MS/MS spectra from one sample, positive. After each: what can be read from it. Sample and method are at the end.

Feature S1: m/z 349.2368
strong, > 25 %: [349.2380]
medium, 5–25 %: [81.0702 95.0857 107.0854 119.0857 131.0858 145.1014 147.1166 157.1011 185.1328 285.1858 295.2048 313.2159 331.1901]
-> [M+H]+ of C21H32O4; a weak lead is Alfadolone, CC12CC(=O)C3C(CCC4CC(O)CCC43C)C1CCC2C(=O)CO or something close to it. (p = 0.56). Observed at 217 s.
Annotated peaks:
m/z 81.0702 C6H9+
m/z 95.0857 C7H11+
m/z 107.0854 C8H11+
m/z 119.0857 C9H11+
m/z 131.0858 C10H11+
m/z 145.1014 C11H13+
m/z 147.1166 C11H15+
m/z 157.1011 C12H13+
m/z 185.1328 C14H17+
m/z 285.1858 C19H25O2+
m/z 295.2048 C21H27O+
m/z 313.2159 C21H29O2+
m/z 349.2380 C21H33O4+ (precursor)
Ranked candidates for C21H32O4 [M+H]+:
31% Alfadolone, CC12CC(=O)C3C(CCC4CC(O)CCC43C)C1CCC2C(=O)CO
8% CC(=O)C1CCC2C3CCC4CC(O)C(O)CC4(C)C3C(=O)CC12C
7% CC(=O)C1(O)CCC2C3CCC4CC(O)CCC4(C)C3C(=O)CC21C
4% CC1(O)CCC2C(CCC3C2C(=O)CC2(C)C(C(=O)CO)CCC32)C1
50% none of these

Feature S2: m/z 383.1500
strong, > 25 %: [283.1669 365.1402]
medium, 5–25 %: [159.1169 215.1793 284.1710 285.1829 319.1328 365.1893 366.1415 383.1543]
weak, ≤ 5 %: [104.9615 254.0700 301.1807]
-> Tentative composition C17H28NaO6S+. (p = 0.64). Observed at 220 s.
Annotated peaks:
m/z 104.9615 H2NaO3S+
m/z 159.1169 C12H15+
m/z 215.1793 C16H23+
m/z 285.1829 C17H26NaO2+
m/z 319.1328 C16H24NaO3S+
m/z 365.1402 C17H26NaO5S+
m/z 383.1543 C17H28NaO6S+ (precursor)

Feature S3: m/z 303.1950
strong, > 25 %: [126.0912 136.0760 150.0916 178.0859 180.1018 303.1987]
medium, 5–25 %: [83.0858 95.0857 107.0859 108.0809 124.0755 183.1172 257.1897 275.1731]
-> Tentative composition C19H27O3+. This ion alone may not settle the call. Some main peaks are unassigned, so the spectrum may be mixed. Observed at 218 s.

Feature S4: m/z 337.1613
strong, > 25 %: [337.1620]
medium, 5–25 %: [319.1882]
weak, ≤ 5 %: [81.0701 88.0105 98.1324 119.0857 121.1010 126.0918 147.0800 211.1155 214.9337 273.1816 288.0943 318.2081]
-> Fragments with one fitting formula: 126.0918 C7H12NO+, 121.1010 C9H13+, 119.0857 C9H11+, 81.0701 C6H9+. No confident formula. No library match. Observed at 210 s.

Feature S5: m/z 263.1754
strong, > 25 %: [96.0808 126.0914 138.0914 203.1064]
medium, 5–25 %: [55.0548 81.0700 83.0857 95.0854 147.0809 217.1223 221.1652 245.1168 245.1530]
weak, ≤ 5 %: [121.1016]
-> Tentative composition C15H23N2O2+. (p = 0.58). Observed at 210 s.
Annotated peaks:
m/z 55.0548 C4H7+
m/z 81.0700 C6H9+
m/z 83.0857 C6H11+
m/z 95.0854 C7H11+
m/z 96.0808 C6H10N+
m/z 121.1016 C9H13+
m/z 126.0914 C7H12NO+
m/z 138.0914 C8H12NO+
m/z 147.0809 C10H11O+
m/z 203.1064 C13H15O2+
m/z 217.1223 C14H17O2+
m/z 221.1652 C13H21N2O+

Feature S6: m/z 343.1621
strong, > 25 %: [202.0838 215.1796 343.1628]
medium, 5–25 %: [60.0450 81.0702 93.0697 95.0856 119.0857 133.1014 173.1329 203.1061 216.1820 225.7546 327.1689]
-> Tentative composition C17H24N2NaO4+. A better scan would help confirm this. (p = 0.87). Observed at 221 s.
Annotated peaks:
m/z 60.0450 C2H6NO+
m/z 81.0702 C6H9+
m/z 93.0697 C7H9+
m/z 95.0856 C7H11+
m/z 119.0857 C9H11+
m/z 133.1014 C10H13+
m/z 173.1329 C13H17+
m/z 202.0838 C10H13NNaO2+
m/z 203.1061 C13H15O2+
m/z 215.1796 C16H23+
m/z 343.1628 C17H24N2NaO4+ (precursor)

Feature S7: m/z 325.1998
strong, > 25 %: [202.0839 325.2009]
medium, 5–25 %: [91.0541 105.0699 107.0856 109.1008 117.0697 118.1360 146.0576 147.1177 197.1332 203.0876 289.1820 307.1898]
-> Tentative composition C18H29O5+. A better scan would help confirm this. (p = 0.89). Observed at 210 s.
Annotated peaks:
m/z 91.0541 C7H7+
m/z 105.0699 C8H9+
m/z 107.0856 C8H11+
m/z 109.1008 C8H13+
m/z 117.0697 C9H9+
m/z 147.1177 C11H15+
m/z 197.1332 C15H17+
m/z 307.1898 C18H27O4+
m/z 325.2009 C18H29O5+ (precursor)

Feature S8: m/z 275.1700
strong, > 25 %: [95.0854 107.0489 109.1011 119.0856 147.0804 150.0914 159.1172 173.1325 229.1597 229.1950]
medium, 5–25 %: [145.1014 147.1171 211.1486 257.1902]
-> No confident formula. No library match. Observed at 221 s.

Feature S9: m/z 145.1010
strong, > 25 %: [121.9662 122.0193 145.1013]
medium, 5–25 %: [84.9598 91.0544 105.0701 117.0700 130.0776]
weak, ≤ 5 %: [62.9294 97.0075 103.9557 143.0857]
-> Composition C11H13+; not identified further. A better scan would help confirm this. Observed at 211 s.

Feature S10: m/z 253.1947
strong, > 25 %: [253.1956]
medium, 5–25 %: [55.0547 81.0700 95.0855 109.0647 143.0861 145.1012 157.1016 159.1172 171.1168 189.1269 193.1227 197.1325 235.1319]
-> Tentative composition C19H25+. (p = 0.77). Observed at 223 s.
Annotated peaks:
m/z 55.0547 C4H7+
m/z 81.0700 C6H9+
m/z 95.0855 C7H11+
m/z 143.0861 C11H11+
m/z 145.1012 C11H13+
m/z 157.1016 C12H13+
m/z 159.1172 C12H15+
m/z 171.1168 C13H15+
m/z 197.1325 C15H17+
m/z 253.1956 C19H25+ (precursor)

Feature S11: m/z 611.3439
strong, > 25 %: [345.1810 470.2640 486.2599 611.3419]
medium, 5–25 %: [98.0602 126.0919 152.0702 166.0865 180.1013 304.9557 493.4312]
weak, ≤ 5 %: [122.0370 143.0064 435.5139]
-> Likely formula C33H46N4O7 ([M+H]+, ion C33H47N4O7+). Likely class: Tetrapyrroles and derivatives. (p = 0.85). Observed at 209 s.
Annotated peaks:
m/z 98.0602 C5H8NO+
m/z 126.0919 C7H12NO+
m/z 152.0702 C8H10NO2+
m/z 166.0865 C9H12NO2+
m/z 180.1013 C10H14NO2+
m/z 345.1810 C19H25N2O4+
m/z 470.2640 C26H36N3O5+
m/z 486.2599 C26H36N3O6+
m/z 611.3419 C33H47N4O7+ (precursor)
Ranked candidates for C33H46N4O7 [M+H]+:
9% CCC1C(C=C2NC(Cc3[nH]c(CC4NC(=O)C(C(C)O)=C4C)c(C)c3CCC(=O)O)=C(CCC(=O)O)C2C)NC(=O)C1C
7% CCC1C(CC2=NC(Cc3[nH]c(CC4NC(=O)C(CCO)=C4C)c(C)c3CCC(=O)O)C(CCC(=O)O)=C2C)NC(=O)C1C (in silico)
4% CCC1=C(C)C(Cc2[nH]c(Cc3[nH]c(CC4NC(=O)C(C)C4CCO)c(C)c3CCC(=O)O)c(CCC(=O)O)c2C)NC1=O (in silico)
80% none of these

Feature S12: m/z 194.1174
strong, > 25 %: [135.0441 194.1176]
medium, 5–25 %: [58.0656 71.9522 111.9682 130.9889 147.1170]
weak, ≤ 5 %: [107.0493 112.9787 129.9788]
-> Likely formula C11H16NO2 ([M]+, ion C11H16NO2+). (p = 0.80). Observed at 223 s.
Annotated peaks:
m/z 58.0656 C3H8N+
m/z 107.0493 C7H7O+
m/z 135.0441 C8H7O2+
m/z 194.1176 C11H16NO2+ (precursor)
Ranked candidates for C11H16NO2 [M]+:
48% (4-carboxyphenyl)methyl-trimethylazanium, C[N+](C)(C)Cc1ccc(C(=O)O)cc1
3% (3-carboxyphenyl)methyl-trimethylazanium, C[N+](C)(C)Cc1cccc(C(=O)O)c1
49% none of these

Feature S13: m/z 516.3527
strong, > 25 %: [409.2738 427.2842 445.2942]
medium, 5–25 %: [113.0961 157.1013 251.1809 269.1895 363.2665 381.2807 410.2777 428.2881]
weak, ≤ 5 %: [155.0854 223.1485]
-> Likely formula C27H46O8 ([M+NH4]+, ion C27H50NO8+). Likely class: Steroids and steroid derivatives. (p = 0.88). Observed at 209 s.
Annotated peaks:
m/z 113.0961 C7H13O+
m/z 155.0854 C12H11+
m/z 157.1013 C12H13+
m/z 223.1485 C17H19+
m/z 269.1895 C19H25O+
m/z 427.2842 C27H39O4+
m/z 445.2942 C27H41O5+

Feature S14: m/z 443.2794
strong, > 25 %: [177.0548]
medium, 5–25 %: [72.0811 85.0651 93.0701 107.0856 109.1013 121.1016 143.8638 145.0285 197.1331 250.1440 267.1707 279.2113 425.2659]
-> Tentative composition C27H39O5+. A better scan would help confirm this. (p = 0.81). Observed at 215 s.
Annotated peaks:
m/z 85.0651 C5H9O+
m/z 93.0701 C7H9+
m/z 107.0856 C8H11+
m/z 109.1013 C8H13+
m/z 121.1016 C9H13+
m/z 145.0285 C9H5O2+
m/z 177.0548 C10H9O3+
m/z 197.1331 C15H17+
m/z 279.2113 C21H27+

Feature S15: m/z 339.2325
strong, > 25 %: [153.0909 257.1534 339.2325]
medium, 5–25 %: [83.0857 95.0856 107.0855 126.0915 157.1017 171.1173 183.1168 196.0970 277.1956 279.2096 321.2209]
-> Tentative composition C23H31O2+. A better scan would help confirm this. (p = 0.73). Observed at 216 s.
Annotated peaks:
m/z 83.0857 C6H11+
m/z 95.0856 C7H11+
m/z 107.0855 C8H11+
m/z 153.0909 C9H13O2+
m/z 157.1017 C12H13+
m/z 171.1173 C13H15+
m/z 183.1168 C14H15+
m/z 257.1534 C17H21O2+
m/z 277.1956 C21H25+
m/z 321.2209 C23H29O+
m/z 339.2325 C23H31O2+ (precursor)

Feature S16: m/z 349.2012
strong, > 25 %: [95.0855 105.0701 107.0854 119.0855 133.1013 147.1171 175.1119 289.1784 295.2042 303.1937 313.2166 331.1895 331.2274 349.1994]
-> Composition C20H29O5+; not identified further. (p = 1.00). Observed at 216 s.
Annotated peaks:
m/z 95.0855 C7H11+
m/z 105.0701 C8H9+
m/z 107.0854 C8H11+
m/z 119.0855 C9H11+
m/z 133.1013 C10H13+
m/z 147.1171 C11H15+
m/z 175.1119 C12H15O+
m/z 331.1895 C20H27O4+
m/z 349.1994 C20H29O5+ (precursor)

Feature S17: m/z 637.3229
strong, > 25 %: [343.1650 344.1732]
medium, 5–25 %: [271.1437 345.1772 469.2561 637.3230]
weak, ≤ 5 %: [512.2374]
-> Tentative composition C34H45N4O8+. This ion alone may not settle the call. (p = 0.71). Observed at 213 s.
Annotated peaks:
m/z 271.1437 C16H19N2O2+
m/z 343.1650 C19H23N2O4+
m/z 344.1732 C19H24N2O4+•
m/z 469.2561 C23H37N2O8+
m/z 512.2374 C27H34N3O7+
m/z 637.3230 C34H45N4O8+ (precursor)

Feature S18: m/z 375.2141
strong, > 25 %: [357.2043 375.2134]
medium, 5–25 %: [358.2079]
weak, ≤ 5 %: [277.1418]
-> [M+Na]+ of C20H32O5; best candidate, uncertain: Prostaglandin E2, CCCCCC(O)C=CC1C(O)CC(=O)C1CC=CCCCC(=O)O. (p = 0.52). Observed at 213 s.
Annotated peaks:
m/z 277.1418 C14H22NaO4+
m/z 357.2043 C20H30NaO4+
m/z 375.2134 C20H32NaO5+ (precursor)
Ranked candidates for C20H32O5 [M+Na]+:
52% Prostaglandin E2, CCCCCC(O)C=CC1C(O)CC(=O)C1CC=CCCCC(=O)O
19% PGI2, CCCCCC(O)C=CC1C(O)CC2OC(=CCCCC(=O)O)CC21
12% PGD2 (LMFA03010004), CCCCCC(O)C=CC1C(=O)CC(O)C1CC=CCCCC(=O)O
17% none of these

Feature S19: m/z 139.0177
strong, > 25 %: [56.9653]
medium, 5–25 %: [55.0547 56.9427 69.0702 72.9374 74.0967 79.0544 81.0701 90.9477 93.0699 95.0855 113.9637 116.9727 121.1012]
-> Likely inorganic or metal-containing ion. (p = 0.80). Observed at 223 s.

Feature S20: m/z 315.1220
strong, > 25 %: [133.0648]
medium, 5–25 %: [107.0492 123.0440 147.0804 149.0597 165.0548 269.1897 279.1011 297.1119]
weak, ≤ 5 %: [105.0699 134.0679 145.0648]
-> [M+H]+ of C18H18O5; a weak lead is 6-Hydroxyenterolactone, O=C1OCC(Cc2cccc(O)c2)C1Cc1cc(O)ccc1O or something close to it. Likely class: Furanoid lignans. (p = 0.52). Observed at 217 s.
Annotated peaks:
m/z 105.0699 C8H9+
m/z 107.0492 C7H7O+
m/z 123.0440 C7H7O2+
m/z 133.0648 C9H9O+
m/z 145.0648 C10H9O+
m/z 147.0804 C10H11O+
m/z 149.0597 C9H9O2+
m/z 165.0548 C9H9O3+
m/z 279.1011 C18H15O3+
m/z 297.1119 C18H17O4+
Ranked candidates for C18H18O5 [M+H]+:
26% 5-Hydroxyenterolactone, O=C1OCC(Cc2cccc(O)c2)C1Cc1cc(O)cc(O)c1
10% 4'-Hydroxyenterolactone, O=C1OCC(Cc2ccc(O)c(O)c2)C1Cc1cccc(O)c1
8% 4-Hydroxyenterolactone, O=C1OCC(Cc2cccc(O)c2)C1Cc1ccc(O)c(O)c1
4% 6'-Hydroxyenterolactone, O=C1OCC(Cc2cc(O)ccc2O)C1Cc1cccc(O)c1
4% 6-Hydroxyenterolactone, O=C1OCC(Cc2cccc(O)c2)C1Cc1cc(O)ccc1O
48% none of these

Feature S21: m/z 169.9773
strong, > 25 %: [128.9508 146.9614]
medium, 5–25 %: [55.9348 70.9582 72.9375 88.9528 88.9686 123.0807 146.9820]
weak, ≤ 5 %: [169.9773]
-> Likely inorganic or metal-containing ion. (p = 0.80). Observed at 215 s.

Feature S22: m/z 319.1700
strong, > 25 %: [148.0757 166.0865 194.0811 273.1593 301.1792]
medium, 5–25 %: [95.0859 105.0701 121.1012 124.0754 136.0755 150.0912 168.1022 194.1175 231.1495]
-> Fragments with one fitting formula: 168.1022 C9H14NO2+, 124.0754 C7H10NO+, 121.1012 C9H13+, 105.0701 C8H9+, 95.0859 C7H11+. No confident formula. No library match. Observed at 215 s.

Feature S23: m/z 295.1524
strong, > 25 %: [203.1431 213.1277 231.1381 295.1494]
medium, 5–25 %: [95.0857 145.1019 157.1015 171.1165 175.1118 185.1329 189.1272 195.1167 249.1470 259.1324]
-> Mass differences fit 2 H2O to 259.1324, CH2O2 to 249.1470. Fragments with one fitting formula: 171.1165 C13H15+, 157.1015 C12H13+, 95.0857 C7H11+. No confident formula. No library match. Observed at 213 s.

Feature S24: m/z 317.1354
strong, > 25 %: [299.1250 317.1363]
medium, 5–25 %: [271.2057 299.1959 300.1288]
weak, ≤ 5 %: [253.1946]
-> Likely formula C16H22O5 ([M+Na]+, ion C16H22NaO5+). (p = 0.75). Observed at 222 s.
Annotated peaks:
m/z 299.1250 C16H20NaO4+
m/z 317.1363 C16H22NaO5+ (precursor)

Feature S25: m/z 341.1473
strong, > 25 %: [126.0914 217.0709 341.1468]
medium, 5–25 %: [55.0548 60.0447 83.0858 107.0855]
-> Tentative composition C17H22N2NaO4+. A better scan would help confirm this. (p = 0.77). Observed at 212 s.
Annotated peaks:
m/z 55.0548 C4H7+
m/z 60.0447 C2H6NO+
m/z 83.0858 C6H11+
m/z 107.0855 C8H11+
m/z 126.0914 C7H12NO+
m/z 217.0709 C10H12NNaO3+•
m/z 341.1468 C17H22N2NaO4+ (precursor)

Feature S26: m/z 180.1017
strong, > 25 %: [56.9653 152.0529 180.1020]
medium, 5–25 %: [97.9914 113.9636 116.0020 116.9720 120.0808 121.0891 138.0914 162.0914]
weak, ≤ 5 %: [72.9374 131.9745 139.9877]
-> Tentative composition C10H14NO2+. Observed at 214 s.

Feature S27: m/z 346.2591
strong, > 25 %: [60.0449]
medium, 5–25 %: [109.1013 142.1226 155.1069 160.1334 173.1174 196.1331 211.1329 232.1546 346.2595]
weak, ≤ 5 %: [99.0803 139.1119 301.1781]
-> Tentative composition C18H36NO5+. A better scan would help confirm this. (p = 0.66). Observed at 224 s.
Annotated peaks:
m/z 60.0449 C2H6NO+
m/z 99.0803 C6H11O+
m/z 109.1013 C8H13+
m/z 139.1119 C9H15O+
m/z 142.1226 C8H16NO+
m/z 155.1069 C9H15O2+
m/z 160.1334 C8H18NO2+
m/z 173.1174 C9H17O3+
m/z 232.1546 C11H22NO4+
m/z 346.2595 C18H36NO5+ (precursor)

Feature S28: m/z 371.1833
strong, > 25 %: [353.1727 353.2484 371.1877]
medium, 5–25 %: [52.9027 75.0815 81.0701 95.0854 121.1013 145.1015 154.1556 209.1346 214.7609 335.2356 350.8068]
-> Tentative composition C20H28NaO5+. A better scan would help confirm this. Observed at 210 s.

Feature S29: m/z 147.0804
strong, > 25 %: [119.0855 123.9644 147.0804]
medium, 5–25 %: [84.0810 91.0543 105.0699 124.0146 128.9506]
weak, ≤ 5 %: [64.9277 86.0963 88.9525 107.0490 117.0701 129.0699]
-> Mass differences fit CO to 119.0855, C2H2O to 105.0699. Fragments with one fitting formula: 129.0699 C10H9+, 119.0855 C9H11+, 117.0701 C9H9+, 107.0490 C7H7O+, 105.0699 C8H9+, 91.0543 C7H7+, 86.0963 C5H12N+, 84.0810 C5H10N+. No confident formula. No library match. Observed at 209 s.

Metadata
Species: Rattus norvegicus
Acquired on: Q Exactive
Preparation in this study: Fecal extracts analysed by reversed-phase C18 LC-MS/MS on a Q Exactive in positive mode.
Material: feces
Treatment: prebiotic diet
Setting: chronic disruption of rhythms
Data set: ONR Primary - Rat - fecal
MassIVE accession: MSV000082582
